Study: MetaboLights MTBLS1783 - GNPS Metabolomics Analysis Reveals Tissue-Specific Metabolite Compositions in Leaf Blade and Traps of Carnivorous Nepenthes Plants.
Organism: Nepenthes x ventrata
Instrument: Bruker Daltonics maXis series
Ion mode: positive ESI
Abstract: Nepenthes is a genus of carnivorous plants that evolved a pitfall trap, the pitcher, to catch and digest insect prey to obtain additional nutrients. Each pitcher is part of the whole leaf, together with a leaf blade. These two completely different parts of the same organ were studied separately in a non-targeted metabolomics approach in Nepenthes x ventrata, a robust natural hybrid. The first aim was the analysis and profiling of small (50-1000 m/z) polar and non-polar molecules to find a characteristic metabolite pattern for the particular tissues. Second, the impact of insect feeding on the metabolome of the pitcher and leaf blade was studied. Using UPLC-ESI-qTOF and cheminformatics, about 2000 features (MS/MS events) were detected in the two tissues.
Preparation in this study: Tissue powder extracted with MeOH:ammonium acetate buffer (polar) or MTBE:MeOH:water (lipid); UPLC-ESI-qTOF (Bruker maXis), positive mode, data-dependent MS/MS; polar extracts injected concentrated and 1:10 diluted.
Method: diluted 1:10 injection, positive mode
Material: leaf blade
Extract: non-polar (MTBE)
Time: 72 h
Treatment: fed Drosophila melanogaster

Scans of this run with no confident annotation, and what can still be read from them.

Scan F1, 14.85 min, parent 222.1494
149.0251|0.141;
137.0981|0.089;
130.0860|0.174 = C6H12NO2+ loss of C7H8;
119.0870|0.089;
92.0583|0.131;
91.0535|1.000 = C7H7+;
90.0453|0.071;
86.0984|0.108;
79.0551|0.077 = C6H7+;
45.0330|0.125 = C2H5O+
Ion formula probably C13H20NO2+. Confidence 0.59.

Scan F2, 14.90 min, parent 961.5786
961.5844|1.000 = precursor;
953.5894|0.083;
800.5168|0.060;
683.3663|0.188;
681.3448|0.064;
334.2835|0.062;
283.0128|0.073 = C13H9NaO4P+;
200.9594|0.096;
111.0823|0.070;
80.9459|0.070
Tentatively the lipid PI 42:6 (C51H87O13P, [M+Na]+). Confidence 0.51.

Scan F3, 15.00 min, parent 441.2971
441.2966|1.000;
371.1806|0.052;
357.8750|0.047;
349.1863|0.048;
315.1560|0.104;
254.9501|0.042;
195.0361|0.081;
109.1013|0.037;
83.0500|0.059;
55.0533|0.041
Ion formula probably C26H42NaO4+. A better scan would help confirm this.

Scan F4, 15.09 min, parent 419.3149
151.0749|0.040;
150.0262|0.088;
149.0230|1.000 = C8H5O3+;
127.1488|0.194 = C9H19+;
85.1015|0.302 = C6H13+;
80.9476|0.039;
71.0859|0.425 = C5H11+;
59.0615|0.050;
58.0729|0.047;
57.0697|0.343 = C4H9+
Ion C26H43O4+, likely [M+H]+ of C26H42O4; structure open. Class: Benzene and substituted derivatives. Confidence 0.95.
Chance of each structure for C26H42O4 [M+H]+: Diisononyl phthalate, CC(C)CCCCCCOC(=O)c1ccccc1C(=O)OCCCCCCC(C)C 0.30; Bis(3,5,5-trimethylhexyl) phthalate, CC(CCOC(=O)c1ccccc1C(=O)OCCC(C)CC(C)(C)C)CC(C)(C)C 0.05; bis(2,4-dimethylheptyl) benzene-1,2-dicarboxylate, CCCC(C)CC(C)COC(=O)c1ccccc1C(=O)OCC(C)CC(C)CCC 0.03; other 0.62

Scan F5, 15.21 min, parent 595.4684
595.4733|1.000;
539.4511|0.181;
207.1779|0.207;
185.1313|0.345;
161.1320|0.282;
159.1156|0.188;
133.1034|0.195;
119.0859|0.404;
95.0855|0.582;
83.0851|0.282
Ion formula probably C39H63O4+. A better scan would help confirm this.

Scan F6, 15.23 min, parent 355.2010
355.2027|0.177 = precursor;
247.1468|0.175 = C19H19+;
97.1001|0.171 = C7H13+;
91.0544|0.467 = C7H7+;
87.1022|0.144;
86.0961|1.000 = C5H12N+;
85.0651|0.121 = C5H9O+;
84.0822|0.196;
55.0550|0.167 = C4H7+;
46.9335|0.129
Ion formula probably C21H27N2O3+. Confidence 0.83.

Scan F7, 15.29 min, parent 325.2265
234.1700|0.216;
233.1651|0.354 = C14H21N2O+ loss of C7H8;
174.9915|0.179;
149.0966|0.149 = C10H13O+;
98.9857|0.299;
91.0534|0.398 = C7H7+ benzyl/tropylium;
86.0962|1.000 = C5H12N+;
84.0811|0.143 = C5H10N+;
60.0431|0.126 = C2H6NO+;
57.0678|0.122
Likely Denatonium, CC[N+](CC)(CC(=O)Nc1c(C)cccc1C)Cc1ccccc1 (C21H29N2O, [M]+). Class: Carboxylic acids and derivatives. Confidence 0.85.
Chance of each structure for C21H29N2O [M]+: Denatonium, CC[N+](CC)(CC(=O)Nc1c(C)cccc1C)Cc1ccccc1 0.85; other 0.15

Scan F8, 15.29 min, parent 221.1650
164.1070|0.091 = C10H14NO+ loss of C3H7N;
164.0657|0.064;
121.0775|0.100;
100.0021|0.102;
92.0573|0.130;
91.0534|1.000 = C7H7+;
84.0792|0.075
Ion formula C13H21N2O+; adduct and structure open. A better scan would help confirm this. Confidence 0.96.

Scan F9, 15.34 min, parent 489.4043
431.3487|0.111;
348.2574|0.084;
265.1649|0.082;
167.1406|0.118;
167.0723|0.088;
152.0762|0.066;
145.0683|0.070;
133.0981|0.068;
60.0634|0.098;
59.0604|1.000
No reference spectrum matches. Candidate ion formulas, none certain: C30H53N2O3+ (53% of fragment height). Fragments with one fitting formula: 59.0604 C2H7N2+.

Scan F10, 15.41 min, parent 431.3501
431.3520|0.296 = precursor;
207.1021|0.104 = C12H15O3+;
167.0697|1.000 = C9H11O3+;
165.0911|0.110 = C10H13O2+;
165.0544|0.212 = C9H9O3+;
151.0749|0.335 = C9H11O2+;
137.0597|0.304 = C8H9O2+;
95.0851|0.104 = C7H11+;
71.0852|0.181 = C5H11+;
57.0701|0.283 = C4H9+
Ion C28H47O3+, likely [M+H]+ of C28H46O3; structure open. Confidence 0.74.
Chance of each structure for C28H46O3 [M+H]+: CC(=CCC1=C(O)C(C)=C(C)C(=O)C1=O)CCCC(C)CCCC(C)CCCC(C)C 0.25; CC1=C(C)C2=C(CCC(C)(CCCC(C)CCCC(C)CCCC(C)C)O2)C(=O)C1=O 0.19; 2-hexadecyl-2,7,8-trimethyl-3,4-dihydrochromene-5,6-dione, CCCCCCCCCCCCCCCCC1(C)CCC2=C(O1)C(C)=C(C)C(=O)C2=O 0.03; other 0.53

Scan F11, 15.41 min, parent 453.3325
453.3347|0.819 = precursor;
297.1967|0.025;
205.0535|0.044;
188.0407|0.117;
187.0742|0.048 = C12H11O2+;
187.0362|1.000 = C9H8NaO3+;
159.0829|0.024;
125.0967|0.023;
116.0246|0.030;
45.0340|0.034
Ion formula probably C28H46NaO3+. Confidence 0.58.
Chance of each structure for C28H46O3 [M+Na]+: Cc1c(O)cc2c(c1C=O)OC(C)(CCCC(C)CCCC(C)CCCC(C)C)CC2 0.11; Cc1cc(O)c(C=O)c2c1OC(C)(CCCC(C)CCCC(C)CCCC(C)C)CC2 0.10; CC(=O)c1c(O)ccc2c1OC(C)(CCCC(C)CCCC(C)CCCC(C)C)CC2 0.06; CC(=O)c1cc2c(cc1O)OC(C)(CCCC(C)CCCC(C)CCCC(C)C)CC2 0.04; other 0.69

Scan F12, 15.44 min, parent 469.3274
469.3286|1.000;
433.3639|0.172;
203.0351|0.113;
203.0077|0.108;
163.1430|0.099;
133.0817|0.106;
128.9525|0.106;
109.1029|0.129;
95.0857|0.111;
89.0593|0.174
Ion formula probably C28H46NaO4+. A better scan would help confirm this.

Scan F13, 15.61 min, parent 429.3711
429.3712|0.538 = precursor;
191.1079|0.110 = C12H15O2+;
167.0704|0.515;
166.0944|0.104;
165.0904|1.000 = C10H13O2+;
163.1118|0.234 = C11H15O+;
151.0743|0.140 = C9H11O2+;
149.0950|0.120 = C10H13O+;
95.0845|0.183 = C7H11+;
57.0703|0.172 = C4H9+
Ion formula probably C29H49O2+. Confidence 0.86.
Chance of each structure: CC(C)=CCCC(C)CCCC(C)CCCC1(C)CCc2c(C)c(O)c(C)c(C)c2O1 as [M+H]+ 0.20; Tocopherylquinone, CC1=C(C)C(=O)C(CCC(C)(O)CCCC(C)CCCC(C)CCCC(C)C)=C(C)C1=O as [M+H-H2O]+ 0.13; other 0.67

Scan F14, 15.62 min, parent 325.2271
234.1678|0.113;
233.1653|0.194 = C14H21N2O+ loss of C7H8;
177.1123|0.125;
160.1154|0.088;
98.9835|0.119;
95.0153|0.100;
91.0820|0.109;
91.0538|1.000 = C7H7+ benzyl/tropylium;
88.0999|0.094;
86.0958|0.413 = C5H12N+
Likely Denatonium, CC[N+](CC)(CC(=O)Nc1c(C)cccc1C)Cc1ccccc1 (C21H29N2O, [M]+). Confidence 0.83.
Chance of each structure for C21H29N2O [M]+: Denatonium, CC[N+](CC)(CC(=O)Nc1c(C)cccc1C)Cc1ccccc1 0.83; other 0.17

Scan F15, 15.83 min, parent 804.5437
745.4911|0.211;
622.4817|0.160;
621.4818|0.263;
600.5031|0.150;
599.5070|0.199;
263.2336|0.175 = C16H32NaO+;
146.9819|1.000 = C2H5NaO4P+;
133.1034|0.103;
123.1140|0.103;
86.0958|0.390 = C5H12N+
Probably PC 36:4, C44H80NO8P, as [M+Na]+. A better scan would help confirm this. Confidence 0.87.

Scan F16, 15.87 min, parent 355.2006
355.2015|0.259 = precursor;
263.1375|0.184 = C14H19N2O3+ loss of C7H8;
97.0678|0.051;
91.0542|0.669 = C7H7+;
86.0961|1.000 = C5H12N+;
84.0794|0.076 = C5H10N+;
83.1083|0.070;
83.0866|0.053 = C6H11+;
59.0610|0.076 = C2H7N2+;
57.0689|0.123 = C4H9+
Ion formula C21H27N2O3+; adduct and structure open. A better scan would help confirm this. Confidence 0.91.

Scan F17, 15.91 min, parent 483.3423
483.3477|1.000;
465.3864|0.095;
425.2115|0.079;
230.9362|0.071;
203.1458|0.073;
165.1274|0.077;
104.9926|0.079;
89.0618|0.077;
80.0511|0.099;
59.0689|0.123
Ion formula C29H48NaO4+; adduct and structure open. Another ion of the same compound would help confirm this.

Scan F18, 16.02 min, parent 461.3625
372.3082|0.121;
149.0229|1.000 = C8H5O3+;
141.1649|0.184;
121.0288|0.130 = C7H5O2+;
99.1202|0.184;
91.0591|0.118;
85.1012|0.430 = C6H13+;
71.0855|0.396 = C5H11+;
59.0595|0.140;
57.0702|0.314 = C4H9+
Ion C29H49O4+, likely [M+H]+ of C29H48O4; structure open. A better scan would help confirm this. Confidence 0.74.

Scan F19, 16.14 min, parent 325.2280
325.2246|0.215 = precursor;
306.1836|0.119;
233.1626|0.290;
215.0248|0.096;
99.0270|0.129;
98.9839|0.252;
91.0540|1.000 = C7H7+ benzyl/tropylium;
86.1120|0.100;
86.0973|0.586 = C5H12N+;
71.9808|0.096
Likely Denatonium, CC[N+](CC)(CC(=O)Nc1c(C)cccc1C)Cc1ccccc1 (C21H29N2O, [M]+). Class: Carboxylic acids and derivatives. Confidence 0.85.
Chance of each structure for C21H29N2O [M]+: Denatonium, CC[N+](CC)(CC(=O)Nc1c(C)cccc1C)Cc1ccccc1 0.85; other 0.15

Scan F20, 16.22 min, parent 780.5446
780.5554|0.288 = precursor;
721.4749|0.074 = C39H71NaO8P+ loss of C3H9N;
598.4845|0.096;
597.4907|0.137 = C39H65O4+;
576.5076|0.086;
575.5106|0.114;
184.0741|0.186;
164.9929|0.087 = C2H7NaO5P+;
146.9811|1.000 = C2H5NaO4P+;
135.1204|0.061
Tentatively the lipid PC 34:2 (C42H80NO8P, [M+Na]+). Confidence 0.56.

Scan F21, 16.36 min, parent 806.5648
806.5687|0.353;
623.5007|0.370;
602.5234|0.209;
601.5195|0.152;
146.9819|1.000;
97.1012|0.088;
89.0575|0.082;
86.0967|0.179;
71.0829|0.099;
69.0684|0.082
Ion formula probably C46H81NO8P+.

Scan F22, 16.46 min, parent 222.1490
209.0127|0.129;
187.1065|0.110;
164.1091|0.118;
130.0868|0.338 = C6H12NO2+ loss of C7H8;
123.1182|0.123;
123.0811|0.153 = C8H11O+ loss of C5H9NO;
92.0598|0.113;
91.0542|1.000 = C7H7+;
65.0403|0.129;
60.0809|0.110 = C3H10N+
Ion formula probably C13H20NO2+. Confidence 0.79.

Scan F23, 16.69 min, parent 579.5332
579.5337|1.000 = precursor;
577.5182|0.144;
319.1931|0.112;
165.1637|0.120 = C12H21+;
163.8793|0.115;
109.1002|0.261 = C8H13+;
85.1004|0.336 = C6H13+;
81.0686|0.352 = C6H9+;
57.0703|0.387 = C4H9+;
55.0538|0.131 = C4H7+
Ion formula probably C37H71O4+.

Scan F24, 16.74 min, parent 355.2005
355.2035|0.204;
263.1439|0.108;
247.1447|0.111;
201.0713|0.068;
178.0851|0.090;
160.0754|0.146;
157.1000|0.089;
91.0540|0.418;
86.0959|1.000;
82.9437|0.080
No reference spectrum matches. No formula scored well. Fragments with one fitting formula: 91.0540 C7H7+, 86.0959 C5H12N+. Possible markers: 91.0540 (benzyl or tropylium), 86.0959 (leucine or isoleucine immonium).

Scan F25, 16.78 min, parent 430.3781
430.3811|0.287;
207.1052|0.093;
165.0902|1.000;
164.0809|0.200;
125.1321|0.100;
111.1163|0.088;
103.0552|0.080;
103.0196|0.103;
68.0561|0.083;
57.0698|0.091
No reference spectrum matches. Candidate ion formulas, none certain: C27H48N3O+ (79% of fragment height). Fragments with one fitting formula: 125.1321 C9H17+, 111.1163 C8H15+, 103.0552 C8H7+, 57.0698 C4H9+.

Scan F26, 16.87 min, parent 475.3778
210.0730|0.078;
199.0273|0.080;
195.0644|0.676 = C10H11O4+;
178.0590|0.182;
177.0531|1.000 = C10H9O3+;
149.0615|0.187;
145.0286|0.268 = C9H5O2+;
125.0933|0.080;
117.0331|0.203 = C8H5O+;
90.9828|0.080
[M+H]+ of C30H50O4; a weak lead is icosyl (E)-3-(4-hydroxy-3-methoxyphenyl)prop-2-enoate, CCCCCCCCCCCCCCCCCCCCOC(=O)C=Cc1ccc(O)c(OC)c1 or something close to it. Confidence 0.62.
Chance of each structure for C30H50O4 [M+H]+: icosyl (E)-3-(4-hydroxy-3-methoxyphenyl)prop-2-enoate, CCCCCCCCCCCCCCCCCCCCOC(=O)C=Cc1ccc(O)c(OC)c1 0.62; other 0.38

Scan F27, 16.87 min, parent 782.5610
782.5674|0.134 = precursor;
723.4807|0.129;
600.5212|0.147;
599.4950|0.164;
578.5203|0.214;
444.9365|0.142;
184.0737|0.515;
146.9803|1.000 = C2H5NaO4P+;
137.1369|0.142;
86.1053|0.113
Probably PC 34:1, C42H82NO8P, as [M+Na]+. Confidence 0.89.

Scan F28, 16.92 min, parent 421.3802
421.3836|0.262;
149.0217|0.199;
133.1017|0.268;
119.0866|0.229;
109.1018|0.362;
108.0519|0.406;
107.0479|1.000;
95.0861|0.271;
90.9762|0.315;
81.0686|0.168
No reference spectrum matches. No formula scored well. Fragments with one fitting formula: 133.1017 C10H13+, 119.0866 C9H11+, 109.1018 C8H13+, 95.0861 C7H11+.

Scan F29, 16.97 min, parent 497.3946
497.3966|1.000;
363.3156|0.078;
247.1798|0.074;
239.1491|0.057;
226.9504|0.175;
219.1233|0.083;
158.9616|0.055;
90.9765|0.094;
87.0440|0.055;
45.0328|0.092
Ion formula C31H54NaO3+; adduct and structure open. Another ion of the same compound would help confirm this.

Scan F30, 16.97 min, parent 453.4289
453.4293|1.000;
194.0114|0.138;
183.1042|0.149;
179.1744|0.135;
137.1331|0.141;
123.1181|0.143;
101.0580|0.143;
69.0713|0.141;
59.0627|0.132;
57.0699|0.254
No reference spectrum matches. No formula scored well. Fragments with one fitting formula: 137.1331 C10H17+, 57.0699 C4H9+.
